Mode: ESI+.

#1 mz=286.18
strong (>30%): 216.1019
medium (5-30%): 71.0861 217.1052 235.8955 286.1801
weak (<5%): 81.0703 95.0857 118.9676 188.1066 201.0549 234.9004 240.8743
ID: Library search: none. Formula: undetermined. Fragments with one fitting formula: 71.0861 C5H11+. It comes off at 7.2 min.

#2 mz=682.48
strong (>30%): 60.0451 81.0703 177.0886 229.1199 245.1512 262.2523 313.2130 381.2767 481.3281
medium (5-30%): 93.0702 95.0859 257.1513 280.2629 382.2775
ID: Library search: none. Formula: undetermined. Fragments with one fitting formula: 95.0859 C7H11+, 93.0702 C7H9+, 81.0703 C6H9+. It comes off at 7.2 min.

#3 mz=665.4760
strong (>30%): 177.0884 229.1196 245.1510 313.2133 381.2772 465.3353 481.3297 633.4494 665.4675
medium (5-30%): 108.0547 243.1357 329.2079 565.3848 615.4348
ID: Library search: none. Formula: undetermined. It comes off at 7.2 min.

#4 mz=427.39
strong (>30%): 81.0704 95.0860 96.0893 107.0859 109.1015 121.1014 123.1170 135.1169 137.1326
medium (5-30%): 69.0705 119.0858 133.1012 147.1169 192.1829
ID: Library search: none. Formula: undetermined. Fragments with one fitting formula: 109.1015 C8H13+, 95.0860 C7H11+, 81.0704 C6H9+. It comes off at 7.3 min.

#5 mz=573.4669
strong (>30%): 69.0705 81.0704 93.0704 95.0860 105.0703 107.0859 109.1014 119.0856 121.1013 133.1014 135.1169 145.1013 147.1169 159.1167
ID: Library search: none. Formula: undetermined. Fragments with one fitting formula: 107.0859 C8H11+, 95.0860 C7H11+, 81.0704 C6H9+. It comes off at 7.3 min.

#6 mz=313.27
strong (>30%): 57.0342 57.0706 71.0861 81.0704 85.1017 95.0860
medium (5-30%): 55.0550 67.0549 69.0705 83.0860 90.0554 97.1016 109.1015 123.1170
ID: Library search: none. Formula: undetermined. Fragments with one fitting formula: 95.0860 C7H11+, 85.1017 C6H13+, 71.0861 C5H11+. It comes off at 7.3 min.

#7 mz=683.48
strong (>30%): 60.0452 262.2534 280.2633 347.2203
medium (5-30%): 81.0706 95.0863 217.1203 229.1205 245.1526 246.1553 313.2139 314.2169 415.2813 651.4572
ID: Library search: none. Formula: undetermined. It comes off at 7.3 min.

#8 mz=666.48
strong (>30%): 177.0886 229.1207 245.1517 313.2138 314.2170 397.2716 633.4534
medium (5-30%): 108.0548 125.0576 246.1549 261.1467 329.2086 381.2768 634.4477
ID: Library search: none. Formula: undetermined. It comes off at 7.3 min.

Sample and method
Sample origin: Euphorbiaceae
Acquired on: Q-Exactive Plus
Preparation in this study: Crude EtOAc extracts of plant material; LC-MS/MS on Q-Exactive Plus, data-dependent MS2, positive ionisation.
Material: plant crude extract
Method: Q-Exactive Plus, ddMS2, positive mode
Extract: ethyl acetate
Setting: New Caledonia
Dataset: New Caledonian Euphorbiaceae part2
